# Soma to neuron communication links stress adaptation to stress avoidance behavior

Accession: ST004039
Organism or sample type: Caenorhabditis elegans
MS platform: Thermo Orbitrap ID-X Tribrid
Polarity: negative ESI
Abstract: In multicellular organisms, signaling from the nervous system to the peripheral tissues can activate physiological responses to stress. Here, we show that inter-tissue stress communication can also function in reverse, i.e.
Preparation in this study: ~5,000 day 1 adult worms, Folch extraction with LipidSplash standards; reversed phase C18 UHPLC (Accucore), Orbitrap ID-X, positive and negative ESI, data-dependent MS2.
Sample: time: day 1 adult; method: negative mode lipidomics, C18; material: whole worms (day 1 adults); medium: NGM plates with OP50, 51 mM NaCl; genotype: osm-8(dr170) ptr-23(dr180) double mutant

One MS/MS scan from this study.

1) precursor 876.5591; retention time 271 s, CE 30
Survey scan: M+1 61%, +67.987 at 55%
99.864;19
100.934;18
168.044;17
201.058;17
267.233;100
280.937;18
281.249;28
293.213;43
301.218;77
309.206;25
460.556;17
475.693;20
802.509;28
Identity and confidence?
C45H83NO13P-; most likely C44H82NO11P as [M+HCOO]-. No structure assigned. Class: Glycerophospholipids. A better scan would help confirm this. Confidence 0.71.
Assigned peaks: 309.206: C18H29O4- | 301.218: C20H29O2- | 281.249: C18H33O2- | 267.233: C17H31O2-
